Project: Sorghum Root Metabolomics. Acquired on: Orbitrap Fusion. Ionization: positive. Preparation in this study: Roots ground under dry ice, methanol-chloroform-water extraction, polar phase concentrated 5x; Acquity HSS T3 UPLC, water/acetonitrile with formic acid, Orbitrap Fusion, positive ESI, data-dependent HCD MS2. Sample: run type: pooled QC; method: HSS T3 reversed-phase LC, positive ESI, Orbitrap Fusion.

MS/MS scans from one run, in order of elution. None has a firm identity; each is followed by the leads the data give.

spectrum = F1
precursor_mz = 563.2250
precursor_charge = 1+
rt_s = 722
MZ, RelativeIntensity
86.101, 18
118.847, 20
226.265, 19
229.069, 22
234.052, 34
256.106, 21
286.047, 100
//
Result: Tentative composition C27H40KO10+. This ion alone may not settle the call.
Peak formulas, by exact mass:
229.069 C10H13O6+
234.052 C12H10O5+•
286.047 C15H10O6+•

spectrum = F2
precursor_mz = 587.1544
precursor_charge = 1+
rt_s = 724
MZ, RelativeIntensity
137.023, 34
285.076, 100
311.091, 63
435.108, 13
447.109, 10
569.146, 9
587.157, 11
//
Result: Tentative composition C32H27O11+.
Peak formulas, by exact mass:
137.023 C7H5O3+
285.076 C16H13O5+
587.157 C32H27O11+ precursor

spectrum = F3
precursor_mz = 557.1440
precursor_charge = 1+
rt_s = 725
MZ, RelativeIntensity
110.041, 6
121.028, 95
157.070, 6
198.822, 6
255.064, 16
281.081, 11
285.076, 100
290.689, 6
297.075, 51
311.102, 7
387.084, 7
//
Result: Tentative composition C31H25O10+.
Structure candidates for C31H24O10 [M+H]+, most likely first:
Dianhydroaurasperone C, COc1cc(OC)c2c(O)c3c(=O)cc(C)oc3c(-c3c(OC)c4c(O)c5c(O)cc(C)oc5cc4cc3=O)c2c1, p=14%
something else, p=86%
Peak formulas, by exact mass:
121.028 C7H5O2+
255.064 C15H11O4+
285.076 C16H13O5+
297.075 C17H13O5+

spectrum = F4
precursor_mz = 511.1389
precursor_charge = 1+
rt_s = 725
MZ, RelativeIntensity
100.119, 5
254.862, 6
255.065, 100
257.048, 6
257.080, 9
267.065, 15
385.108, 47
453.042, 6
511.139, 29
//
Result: Tentative composition C30H23O8+.
Peak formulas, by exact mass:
255.065 C15H11O4+
257.080 C15H13O4+
267.065 C16H11O4+
511.139 C30H23O8+ precursor

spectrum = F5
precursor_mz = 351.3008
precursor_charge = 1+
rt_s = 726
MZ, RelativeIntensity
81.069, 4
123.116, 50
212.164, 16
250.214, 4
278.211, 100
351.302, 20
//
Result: Ion C21H39N2O2+, likely [M+H]+ of C21H38N2O2; structure open.

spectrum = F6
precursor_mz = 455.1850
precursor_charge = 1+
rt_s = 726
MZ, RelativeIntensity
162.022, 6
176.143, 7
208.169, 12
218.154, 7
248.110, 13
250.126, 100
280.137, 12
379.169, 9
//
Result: Tentative composition C21H31N2O7S+.
Structure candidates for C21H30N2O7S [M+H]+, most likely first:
CCc1cccc(C)c1N(C(=O)CSCC(NC(=O)CC(=O)O)C(=O)O)C(C)COC, p=48%
something else, p=52%
Peak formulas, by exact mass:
162.022 C5H8NO3S+
176.143 C12H18N+
208.169 C13H22NO+
218.154 C14H20NO+
248.110 C14H18NOS+
250.126 C14H20NOS+

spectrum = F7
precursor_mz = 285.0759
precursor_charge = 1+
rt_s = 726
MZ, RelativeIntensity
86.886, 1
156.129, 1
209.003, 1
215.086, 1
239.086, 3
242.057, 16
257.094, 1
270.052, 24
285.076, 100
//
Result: Ion C16H13O5+, likely [M+H]+ of C16H12O5; structure open.
Structure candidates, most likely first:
2-(3-hydroxy-4-methoxyphenyl)chromenylium-5,7-diol, COc1ccc(-c2ccc3c(O)cc(O)cc3[o+]2)cc1O as [M]+, p=14%
Obtusifolin, COc1c(O)c(C)cc2c1C(=O)c1c(O)cccc1C2=O as [M+H]+, p=6%
something else, p=80%
Peak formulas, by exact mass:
242.057 C14H10O4+•
270.052 C15H10O5+•
285.076 C16H13O5+ precursor

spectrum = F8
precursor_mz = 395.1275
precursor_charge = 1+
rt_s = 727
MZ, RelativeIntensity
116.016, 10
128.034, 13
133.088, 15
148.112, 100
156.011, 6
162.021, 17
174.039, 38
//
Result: Formula candidates: C18H23N2O6S+ 0.76. Top candidate: [M+H]+ of C18H22N2O6S. Under C18H23N2O6S+: fragments: 174.039 C6H8NO5+, 162.021 C5H8NO3S+, 156.011 C6H6NO2S+, 148.112 C10H14N+, 128.034 C5H6NO3+, 116.016 C4H6NOS+.

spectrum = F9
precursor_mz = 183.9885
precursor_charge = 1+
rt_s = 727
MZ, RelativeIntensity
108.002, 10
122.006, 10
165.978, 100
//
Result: [M+H]+ of C7H5NOS2; best candidate, uncertain: 2-hydroxysulfanyl-1,3-benzothiazole, OSc1nc2ccccc2s1.
Structure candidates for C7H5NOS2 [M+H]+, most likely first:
2-hydroxysulfanyl-1,3-benzothiazole, OSc1nc2ccccc2s1, p=59%
something else, p=41%
Peak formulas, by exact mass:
108.002 C6H4S+•
122.006 C6H4NS+ loss of CH2OS
165.978 C7H4NS2+ loss of H2O

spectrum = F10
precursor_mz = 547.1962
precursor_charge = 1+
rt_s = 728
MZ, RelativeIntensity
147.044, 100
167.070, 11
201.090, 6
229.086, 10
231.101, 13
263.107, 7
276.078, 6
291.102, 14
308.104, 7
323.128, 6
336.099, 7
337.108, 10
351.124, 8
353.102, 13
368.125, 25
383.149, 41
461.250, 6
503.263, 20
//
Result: Tentative composition C31H31O9+.
Peak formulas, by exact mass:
147.044 C9H7O2+
167.070 C9H11O3+
201.090 C13H13O2+
229.086 C14H13O3+
231.101 C14H15O3+

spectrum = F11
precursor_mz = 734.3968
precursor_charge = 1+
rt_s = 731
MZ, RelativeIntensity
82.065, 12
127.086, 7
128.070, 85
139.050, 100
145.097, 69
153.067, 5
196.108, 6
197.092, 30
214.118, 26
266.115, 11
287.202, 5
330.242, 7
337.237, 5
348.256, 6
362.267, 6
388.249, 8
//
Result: Small ions: 145.097 C6H13N2O2+, 139.050 C6H7N2O2+, 128.070 C6H10NO2+, 127.086 C6H11N2O+, 82.065 C5H8N+.

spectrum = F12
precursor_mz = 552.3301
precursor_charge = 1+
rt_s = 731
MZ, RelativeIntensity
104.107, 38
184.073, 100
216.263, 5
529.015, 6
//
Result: Tentative composition C26H51NO9P+.
Peak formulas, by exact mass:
104.107 C5H14NO+
184.073 C5H15NO4P+

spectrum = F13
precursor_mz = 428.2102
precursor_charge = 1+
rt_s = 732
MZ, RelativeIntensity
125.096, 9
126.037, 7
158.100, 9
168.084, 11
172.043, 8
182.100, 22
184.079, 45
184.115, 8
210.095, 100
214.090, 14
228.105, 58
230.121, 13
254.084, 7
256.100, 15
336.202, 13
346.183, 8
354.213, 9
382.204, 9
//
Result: Tentative composition C21H34NO6S+.
Peak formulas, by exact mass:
125.096 C8H13O+
126.037 C6H8NS+
158.100 C8H16NS+
168.084 C9H14NS+
172.043 C7H10NO2S+
182.100 C10H16NS+
184.079 C9H14NOS+
184.115 C10H18NS+
210.095 C11H16NOS+
214.090 C10H16NO2S+
228.105 C11H18NO2S+
254.084 C12H16NO3S+
346.183 C20H28NO2S+ loss of CH6O4
382.204 C20H32NO4S+ loss of CH2O2

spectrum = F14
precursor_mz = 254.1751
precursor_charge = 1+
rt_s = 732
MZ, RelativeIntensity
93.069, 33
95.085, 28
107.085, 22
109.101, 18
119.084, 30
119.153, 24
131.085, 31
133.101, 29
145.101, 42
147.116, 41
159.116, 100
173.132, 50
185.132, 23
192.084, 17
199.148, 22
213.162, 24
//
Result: Ion C14H24NO3+, likely [M+NH4]+ of C14H20O3; structure open.
Peak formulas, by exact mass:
93.069 C7H9+
95.085 C7H11+
107.085 C8H11+
109.101 C8H13+
119.084 C9H11+
131.085 C10H11+
133.101 C10H13+
145.101 C11H13+
147.116 C11H15+
159.116 C12H15+ loss of C2H9NO3
173.132 C13H17+ loss of CH7NO3

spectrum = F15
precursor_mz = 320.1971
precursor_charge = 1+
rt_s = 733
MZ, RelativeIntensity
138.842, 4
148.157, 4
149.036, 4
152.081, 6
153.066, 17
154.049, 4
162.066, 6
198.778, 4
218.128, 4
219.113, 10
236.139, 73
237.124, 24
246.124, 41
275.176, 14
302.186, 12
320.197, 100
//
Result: Ion C17H26N3O3+, likely [M+H]+ of C17H25N3O3; structure open.
Peak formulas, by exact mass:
152.081 C7H10N3O+
153.066 C7H9N2O2+
154.049 C7H8NO3+
162.066 C8H8N3O+
218.128 C12H16N3O+
219.113 C12H15N2O2+
236.139 C12H18N3O2+ loss of C5H8O
246.124 C13H16N3O2+ loss of C4H10O
302.186 C17H24N3O2+ loss of H2O
320.197 C17H26N3O3+ precursor

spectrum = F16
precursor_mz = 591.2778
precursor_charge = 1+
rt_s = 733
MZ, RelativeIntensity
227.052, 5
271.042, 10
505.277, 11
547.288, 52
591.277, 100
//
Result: Ion C29H44NaO11+, likely [M+Na]+ of C29H44O11; structure open.

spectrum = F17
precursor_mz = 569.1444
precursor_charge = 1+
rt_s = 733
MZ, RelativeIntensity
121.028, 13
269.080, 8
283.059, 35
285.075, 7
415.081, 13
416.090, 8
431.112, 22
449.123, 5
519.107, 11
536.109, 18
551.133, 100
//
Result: Ion C32H25O10+, likely [M+H]+ of C32H24O10; structure open.
Peak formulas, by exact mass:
121.028 C7H5O2+
269.080 C16H13O4+
283.059 C16H11O5+
285.075 C16H13O5+
519.107 C31H19O8+ loss of CH6O2
536.109 C31H20O9+•
551.133 C32H23O9+ loss of H2O

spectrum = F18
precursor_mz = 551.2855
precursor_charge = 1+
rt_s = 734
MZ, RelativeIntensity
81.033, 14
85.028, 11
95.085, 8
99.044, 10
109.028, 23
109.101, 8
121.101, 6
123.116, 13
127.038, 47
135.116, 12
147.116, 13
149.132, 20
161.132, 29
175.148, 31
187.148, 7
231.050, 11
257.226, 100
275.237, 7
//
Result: [M+H]+ of C29H42O10; a weak lead is C=C1CC23CCC4C(C)(C(=O)OC5OC(COC(=O)CC(=O)O)C(O)C(O)C5O)CCCC4(C)C2CCC1C3 or something close to it. Likely class: Prenol lipids.
Structure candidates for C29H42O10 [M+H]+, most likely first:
C=C1CC23CCC4C(C)(C(=O)OC5OC(COC(=O)CC(=O)O)C(O)C(O)C5O)CCCC4(C)C2CCC1C3, p=28%
C=C1CC23CCC4C(C)(C(=O)OC5OC(CO)C(O)C(O)C5OC(=O)CC(=O)O)CCCC4(C)C2CCC1C3, p=4%
something else, p=68%
Peak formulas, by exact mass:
81.033 C5H5O+
85.028 C4H5O2+
95.085 C7H11+
99.044 C5H7O2+
109.028 C6H5O2+
109.101 C8H13+
121.101 C9H13+
123.116 C9H15+
127.038 C6H7O3+
135.116 C10H15+
147.116 C11H15+
149.132 C11H17+
161.132 C12H17+
175.148 C13H19+
187.148 C14H19+
257.226 C19H29+
275.237 C19H31O+

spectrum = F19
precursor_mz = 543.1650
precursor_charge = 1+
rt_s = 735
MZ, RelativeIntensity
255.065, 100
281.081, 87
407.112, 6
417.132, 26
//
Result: Formula candidates: C23H31N2O11S+ 0.11.

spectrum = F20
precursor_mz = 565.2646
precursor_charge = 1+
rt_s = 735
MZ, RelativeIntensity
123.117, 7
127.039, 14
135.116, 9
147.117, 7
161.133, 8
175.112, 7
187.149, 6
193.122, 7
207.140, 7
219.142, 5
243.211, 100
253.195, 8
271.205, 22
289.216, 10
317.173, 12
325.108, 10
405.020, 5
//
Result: Tentative composition C29H41O11+.
Peak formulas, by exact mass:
123.117 C9H15+
127.039 C6H7O3+
135.116 C10H15+
147.117 C11H15+
161.133 C12H17+
193.122 C12H17O2+
243.211 C18H27+
253.195 C19H25+
271.205 C19H27O+
289.216 C19H29O2+
317.173 C19H25O4+

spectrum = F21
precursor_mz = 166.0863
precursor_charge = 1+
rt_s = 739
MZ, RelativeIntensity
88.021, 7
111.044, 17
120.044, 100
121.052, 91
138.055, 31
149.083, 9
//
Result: [M+H]+ of C9H11NO2; best candidate, uncertain: (NE)-N-[(4-ethoxyphenyl)methylidene]hydroxylamine, CCOc1ccc(C=NO)cc1.
Structure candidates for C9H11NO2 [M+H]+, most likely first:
(NE)-N-[(4-ethoxyphenyl)methylidene]hydroxylamine, CCOc1ccc(C=NO)cc1, p=68%
4-(1-oxidoazetidin-1-ium-1-yl)phenol, [O-][N+]1(c2ccc(O)cc2)CCC1, p=5%
something else, p=27%
Peak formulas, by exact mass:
111.044 C6H7O2+ loss of C3H5N
120.044 C7H6NO+ loss of C2H6O
121.052 C7H7NO+•
138.055 C7H8NO2+ loss of C2H4

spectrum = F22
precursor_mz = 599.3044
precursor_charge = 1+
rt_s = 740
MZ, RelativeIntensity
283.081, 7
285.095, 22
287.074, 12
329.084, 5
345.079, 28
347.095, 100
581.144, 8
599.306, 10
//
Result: Ion C28H48NaO12+, likely [M+Na]+ of C28H48O12; structure open.

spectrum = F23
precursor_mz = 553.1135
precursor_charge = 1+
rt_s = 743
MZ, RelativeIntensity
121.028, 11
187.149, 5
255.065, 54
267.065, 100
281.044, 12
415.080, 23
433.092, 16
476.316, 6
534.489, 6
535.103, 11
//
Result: Tentative composition C31H21O10+.
Peak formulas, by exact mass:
121.028 C7H5O2+
255.065 C15H11O4+
267.065 C16H11O4+
281.044 C16H9O5+
415.080 C24H15O7+

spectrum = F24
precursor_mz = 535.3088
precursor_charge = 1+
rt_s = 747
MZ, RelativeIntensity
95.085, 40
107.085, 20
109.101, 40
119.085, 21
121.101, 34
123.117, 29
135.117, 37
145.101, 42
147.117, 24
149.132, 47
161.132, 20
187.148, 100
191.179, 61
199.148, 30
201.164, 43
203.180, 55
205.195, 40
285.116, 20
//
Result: Small ions: 161.132 C12H17+, 149.132 C11H17+, 147.117 C11H15+, 145.101 C11H13+, 135.117 C10H15+, 123.117 C9H15+, 121.101 C9H13+, 119.085 C9H11+, 109.101 C8H13+, 107.085 C8H11+, 95.085 C7H11+.

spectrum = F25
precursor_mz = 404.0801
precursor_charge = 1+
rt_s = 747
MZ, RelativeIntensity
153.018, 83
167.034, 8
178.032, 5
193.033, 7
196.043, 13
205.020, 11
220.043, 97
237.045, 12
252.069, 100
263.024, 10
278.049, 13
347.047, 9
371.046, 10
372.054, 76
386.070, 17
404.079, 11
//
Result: Ion C19H18NO7S+, likely [M+H]+ of C19H17NO7S; structure open.
